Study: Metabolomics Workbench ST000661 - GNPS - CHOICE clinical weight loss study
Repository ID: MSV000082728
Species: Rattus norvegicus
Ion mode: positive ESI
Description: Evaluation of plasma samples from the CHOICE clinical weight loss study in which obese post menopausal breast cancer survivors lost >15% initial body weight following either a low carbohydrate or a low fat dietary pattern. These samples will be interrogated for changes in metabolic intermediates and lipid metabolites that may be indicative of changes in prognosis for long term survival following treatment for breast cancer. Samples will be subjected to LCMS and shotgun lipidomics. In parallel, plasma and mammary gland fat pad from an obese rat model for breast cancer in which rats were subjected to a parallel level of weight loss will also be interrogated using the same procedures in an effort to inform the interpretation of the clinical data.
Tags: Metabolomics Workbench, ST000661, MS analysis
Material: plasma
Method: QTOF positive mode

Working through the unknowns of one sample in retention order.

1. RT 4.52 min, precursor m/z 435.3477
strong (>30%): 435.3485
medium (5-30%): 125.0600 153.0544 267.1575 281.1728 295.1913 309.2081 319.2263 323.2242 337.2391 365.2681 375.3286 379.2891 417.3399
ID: Ion formula probably C27H47O4+. (p = 0.78).
Fragment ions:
- 435.3485 precursor
- 417.3399 C27H45O3+
- 375.3286 C25H43O2+
- 365.2681 C22H37O4+
- 337.2391 C20H33O4+
- 323.2242 C19H31O4+
- 319.2263 C20H31O3+
- 309.2081 C18H29O4+
- 295.1913 C17H27O4+
- 153.0544 C8H9O3+
- 125.0600 C7H9O2+

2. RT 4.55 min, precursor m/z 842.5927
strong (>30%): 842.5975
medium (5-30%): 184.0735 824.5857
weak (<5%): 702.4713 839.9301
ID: Tentatively the lipid PC O-38:5;O3 (C46H84NO10P, [M+H]+). (p = 0.59).
Fragment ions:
- 842.5975 precursor
- 824.5857 C46H83NO9P+
- 184.0735 C5H15NO4P+

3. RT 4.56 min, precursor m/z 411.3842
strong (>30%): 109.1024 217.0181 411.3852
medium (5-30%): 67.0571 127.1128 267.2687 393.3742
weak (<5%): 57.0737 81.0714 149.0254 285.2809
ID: Ion formula probably C26H51O3+. (p = 0.58).
Fragment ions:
- 411.3852 precursor
- 393.3742 C26H49O2+
- 267.2687 C18H35O+
- 127.1128 C8H15O+
- 109.1024 C8H13+

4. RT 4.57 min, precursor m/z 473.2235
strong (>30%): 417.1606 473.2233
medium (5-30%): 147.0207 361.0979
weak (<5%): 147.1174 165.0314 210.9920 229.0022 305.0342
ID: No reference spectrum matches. Candidate ion formulas, none certain: C23H39O6P2+ (97% of fragment height). Losses from the precursor: C4H8 to 417.1606.

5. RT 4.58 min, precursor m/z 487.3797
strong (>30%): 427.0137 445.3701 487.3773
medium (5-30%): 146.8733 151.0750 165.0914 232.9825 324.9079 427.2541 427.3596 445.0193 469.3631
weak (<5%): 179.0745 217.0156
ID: Ion formula probably C31H51O4+. A better scan would help confirm this. (p = 0.88).
Fragment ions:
- 487.3773 precursor
- 445.3701 C29H49O3+
- 427.3596 C29H47O2+
- 165.0914 C10H13O2+
- 151.0750 C9H11O2+

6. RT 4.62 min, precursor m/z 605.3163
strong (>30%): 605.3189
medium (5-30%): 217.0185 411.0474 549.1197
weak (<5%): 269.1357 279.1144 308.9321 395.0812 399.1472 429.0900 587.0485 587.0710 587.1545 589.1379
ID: Ion formula probably C33H51O6P2+.

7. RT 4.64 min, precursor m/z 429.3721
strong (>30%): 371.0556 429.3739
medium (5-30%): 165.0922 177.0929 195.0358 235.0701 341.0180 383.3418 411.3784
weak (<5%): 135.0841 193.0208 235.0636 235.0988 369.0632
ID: Ion formula probably C29H49O2+. A better scan would help confirm this.

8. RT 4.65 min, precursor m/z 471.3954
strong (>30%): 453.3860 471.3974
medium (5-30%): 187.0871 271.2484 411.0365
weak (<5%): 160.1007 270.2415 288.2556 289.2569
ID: Ion formula probably C30H51N2O2+. (p = 0.53).
Fragment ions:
- 471.3974 precursor
- 453.3860 C30H49N2O+
- 270.2415 C16H32NO2+
- 187.0871 C11H11N2O+

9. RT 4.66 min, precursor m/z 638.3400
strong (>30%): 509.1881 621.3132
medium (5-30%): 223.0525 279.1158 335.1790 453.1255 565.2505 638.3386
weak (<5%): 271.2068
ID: Ion formula probably C33H54NO7P2+. (p = 0.59).
Chance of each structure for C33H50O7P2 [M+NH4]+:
- CC(C)(C)c1ccc(OP2OCC3(CO2)COP(=O)(Oc2ccc(C(C)(C)C)cc2C(C)(C)C)OC3)c(C(C)(C)C)c1, p=0.39
- other, p=0.61
Fragment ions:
- 638.3386 precursor
- 621.3132 C33H51O7P2+
- 565.2505 C29H43O7P2+
- 509.1881 C25H35O7P2+
- 453.1255 C21H27O7P2+
- 271.2068 C19H27O+
- 223.0525 C11H12O3P+

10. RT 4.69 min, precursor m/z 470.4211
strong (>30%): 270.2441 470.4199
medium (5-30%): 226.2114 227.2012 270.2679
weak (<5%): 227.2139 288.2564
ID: C28H56NO4+; most likely C28H55NO4 as [M+H]+. No structure assigned. Likely class: Fatty Acyls. A better scan would help confirm this. (p = 0.91).
Chance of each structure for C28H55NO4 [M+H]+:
- 2-[dodecanoyl(2-hydroxyethyl)amino]ethyl dodecanoate, CCCCCCCCCCCC(=O)OCCN(CCO)C(=O)CCCCCCCCCCC, p=0.38
- 2-(2-dodecanoyloxyethylamino)ethyl dodecanoate, CCCCCCCCCCCC(=O)OCCNCCOC(=O)CCCCCCCCCCC, p=0.07
- other, p=0.55
Fragment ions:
- 470.4199 precursor
- 270.2441 C16H32NO2+
- 227.2012 C14H27O2+

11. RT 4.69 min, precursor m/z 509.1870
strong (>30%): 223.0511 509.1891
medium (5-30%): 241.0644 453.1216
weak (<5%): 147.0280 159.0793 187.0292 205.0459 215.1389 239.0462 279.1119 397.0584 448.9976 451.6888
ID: Reads as metal adduct ion. (p = 0.66)

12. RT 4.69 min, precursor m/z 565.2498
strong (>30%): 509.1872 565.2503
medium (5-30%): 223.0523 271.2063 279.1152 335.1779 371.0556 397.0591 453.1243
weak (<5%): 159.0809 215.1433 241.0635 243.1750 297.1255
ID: Ion formula probably C29H43O7P2+. (p = 0.58).
Fragment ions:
- 565.2503 precursor
- 509.1872 C25H35O7P2+
- 453.1243 C21H27O7P2+
- 397.0591 C17H19O7P2+
- 279.1152 C15H20O3P+
- 271.2063 C19H27O+
- 223.0523 C11H12O3P+
- 215.1433 C15H19O+

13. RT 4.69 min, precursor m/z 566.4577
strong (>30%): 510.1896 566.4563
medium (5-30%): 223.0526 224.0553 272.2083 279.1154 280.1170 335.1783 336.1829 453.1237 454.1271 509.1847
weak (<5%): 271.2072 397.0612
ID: Ion formula probably C30H65NO6P+.

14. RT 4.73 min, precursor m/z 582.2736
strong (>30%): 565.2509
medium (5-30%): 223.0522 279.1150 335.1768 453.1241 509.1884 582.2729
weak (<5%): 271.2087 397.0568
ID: Ion formula probably C29H46NO7P2+. (p = 0.59).
Fragment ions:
- 582.2729 precursor
- 565.2509 C29H43O7P2+
- 509.1884 C25H35O7P2+
- 453.1241 C21H27O7P2+
- 279.1150 C15H20O3P+
- 223.0522 C11H12O3P+

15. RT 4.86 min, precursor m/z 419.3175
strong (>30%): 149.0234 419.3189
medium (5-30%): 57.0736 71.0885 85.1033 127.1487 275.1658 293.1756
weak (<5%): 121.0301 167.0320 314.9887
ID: [M+H]+ of C26H42O4; probably Diisononyl phthalate, CC(C)CCCCCCOC(=O)c1ccccc1C(=O)OCCCCCCC(C)C or a near isomer. (p = 0.76).
Chance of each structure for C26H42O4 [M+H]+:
- Diisononyl phthalate, CC(C)CCCCCCOC(=O)c1ccccc1C(=O)OCCCCCCC(C)C, p=0.76
- Bis(3,5,5-trimethylhexyl) phthalate, CC(CCOC(=O)c1ccccc1C(=O)OCCC(C)CC(C)(C)C)CC(C)(C)C, p=0.08
- other, p=0.16
Fragment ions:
- 419.3189 precursor
- 293.1756 C17H25O4+
- 275.1658 C17H23O3+
- 149.0234 C8H5O3+
- 127.1487 C9H19+

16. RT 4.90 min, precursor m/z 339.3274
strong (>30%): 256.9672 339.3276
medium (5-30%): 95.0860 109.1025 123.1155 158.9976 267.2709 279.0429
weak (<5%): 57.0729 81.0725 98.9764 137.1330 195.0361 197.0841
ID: Ion formula C22H43O2+; adduct and structure open.

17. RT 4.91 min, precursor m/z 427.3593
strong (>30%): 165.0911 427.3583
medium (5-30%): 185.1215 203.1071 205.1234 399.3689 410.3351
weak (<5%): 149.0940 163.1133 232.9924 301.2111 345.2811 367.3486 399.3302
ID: C29H47O2+; most likely C29H46O2 as [M+H]+. No structure assigned. Likely class: Prenol lipids. (p = 0.76).
Chance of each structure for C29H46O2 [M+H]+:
- CC(C)=CCCC(C)=CCCC(C)CCCC1(C)CCc2c(C)c(O)c(C)c(C)c2O1, p=0.30
- Cc1c(C)c2c(c(C)c1O)CCC(C)(CCCC(C)CC=CC(C)C=CCC(C)C)O2, p=0.17
- other, p=0.53
Fragment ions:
- 427.3583 precursor
- 345.2811 C23H37O2+
- 205.1234 C13H17O2+
- 203.1071 C13H15O2+
- 165.0911 C10H13O2+
- 163.1133 C11H15O+

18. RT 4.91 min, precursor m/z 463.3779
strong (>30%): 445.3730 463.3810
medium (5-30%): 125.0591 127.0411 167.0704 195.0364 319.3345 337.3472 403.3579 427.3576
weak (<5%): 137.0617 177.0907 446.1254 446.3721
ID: C29H51O4+; most likely C29H50O4 as [M+H]+. No structure assigned. A better scan would help confirm this. (p = 0.80).
Chance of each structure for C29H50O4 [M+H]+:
- CC1=C(C)C(=O)C2(CCC(C)(O)CCCC(C)CCCC(C)CCCC(C)C)OC2(C)C1=O, p=0.11
- Alpha-Tocospiro A, CC(=O)C1(O)C(C)=C(C)C(=O)C12CCC(C)(CCCC(C)CCCC(C)CCCC(C)C)O2, p=0.10
- CC1=C(CCC(C)(O)CCCC(C)CCCC(C)CCCC(C)C)C(=O)C2(C)OC2(C)C1=O, p=0.10
- CC(=O)C12OC(C)(CCCC(C)CCCC(C)CCCC(C)C)CCC1(O)C(=O)C(C)=C2C, p=0.05
- CC1=C2CCC(C)(CCCC(C)CCCC(C)CCCC(C)C)OC23OC3(C)C(C)(O)C1=O, p=0.03
- other, p=0.61
Fragment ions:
- 463.3810 precursor
- 427.3576 C29H47O2+
- 403.3579 C27H47O2+
- 337.3472 C23H45O+
- 319.3345 C23H43+
- 177.0907 C11H13O2+
- 167.0704 C9H11O3+
- 125.0591 C7H9O2+

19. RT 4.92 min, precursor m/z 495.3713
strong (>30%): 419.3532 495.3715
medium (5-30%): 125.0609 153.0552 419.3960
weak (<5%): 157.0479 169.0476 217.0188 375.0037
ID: Ion formula probably C29H51O6+. A better scan would help confirm this. (p = 0.68).
Fragment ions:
- 495.3715 precursor
- 419.3532 C27H47O3+
- 153.0552 C8H9O3+
- 125.0609 C7H9O2+

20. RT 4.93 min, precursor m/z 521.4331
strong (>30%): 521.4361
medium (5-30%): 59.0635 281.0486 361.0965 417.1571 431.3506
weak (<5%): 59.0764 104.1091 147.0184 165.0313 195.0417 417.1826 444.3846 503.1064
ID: Ion formula probably C31H57N2O4+. Another ion of the same compound would help confirm this.

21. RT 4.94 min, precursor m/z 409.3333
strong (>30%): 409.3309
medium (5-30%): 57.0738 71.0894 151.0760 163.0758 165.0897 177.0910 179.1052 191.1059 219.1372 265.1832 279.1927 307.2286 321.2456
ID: Ion formula probably C25H45O4+. A better scan would help confirm this.

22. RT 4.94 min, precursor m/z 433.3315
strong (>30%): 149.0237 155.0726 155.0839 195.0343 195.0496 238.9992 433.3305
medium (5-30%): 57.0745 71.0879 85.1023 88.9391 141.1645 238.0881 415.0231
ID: Ion formula C27H45O4+; adduct and structure open. A better scan would help confirm this.

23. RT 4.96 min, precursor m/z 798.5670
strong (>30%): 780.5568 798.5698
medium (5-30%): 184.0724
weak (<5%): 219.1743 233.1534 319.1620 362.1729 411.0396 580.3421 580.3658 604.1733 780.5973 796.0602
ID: C44H81NO9P+; most likely C44H80NO9P as [M+H]+. No structure assigned. Likely class: Glycerophospholipids. (p = 0.86).
Fragment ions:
- 798.5698 precursor
- 780.5568 C44H79NO8P+
- 362.1729 C16H29NO6P+
- 219.1743 C15H23O+
- 184.0724 C9H12O4+•

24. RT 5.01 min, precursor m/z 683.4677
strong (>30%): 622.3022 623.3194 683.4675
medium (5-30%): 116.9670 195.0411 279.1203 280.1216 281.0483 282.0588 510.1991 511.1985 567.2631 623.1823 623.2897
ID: Ion formula probably C36H69NaO8P+. Another ion of the same compound would help confirm this.

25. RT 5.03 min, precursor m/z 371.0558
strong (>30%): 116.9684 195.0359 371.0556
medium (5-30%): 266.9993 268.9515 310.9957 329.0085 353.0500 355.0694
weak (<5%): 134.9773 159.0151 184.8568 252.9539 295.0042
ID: Reads as metal adduct ion. (p = 0.78)

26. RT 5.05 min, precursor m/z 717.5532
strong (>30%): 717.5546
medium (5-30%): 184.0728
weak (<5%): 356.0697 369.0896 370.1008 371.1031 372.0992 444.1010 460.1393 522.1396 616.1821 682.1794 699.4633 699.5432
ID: Ion formula probably C39H78N2O7P+. Another ion of the same compound would help confirm this. (p = 0.50).
Fragment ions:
- 717.5546 precursor
- 699.5432 C39H76N2O6P+
- 184.0728 C5H15NO4P+

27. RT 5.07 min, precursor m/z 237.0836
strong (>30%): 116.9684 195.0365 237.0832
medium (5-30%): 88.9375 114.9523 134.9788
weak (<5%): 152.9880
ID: Reads as calcium adduct ion (CaC8H21O3S+). (p = 0.93)

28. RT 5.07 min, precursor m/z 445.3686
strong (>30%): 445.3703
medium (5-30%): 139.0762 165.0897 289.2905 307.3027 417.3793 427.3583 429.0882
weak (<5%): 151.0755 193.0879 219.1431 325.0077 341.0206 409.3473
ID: Ion formula probably C29H49O3+.

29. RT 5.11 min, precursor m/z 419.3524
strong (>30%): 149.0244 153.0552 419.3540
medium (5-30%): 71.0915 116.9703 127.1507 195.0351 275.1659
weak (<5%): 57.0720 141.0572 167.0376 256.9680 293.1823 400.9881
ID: Ion formula probably C27H47O3+. A better scan would help confirm this.
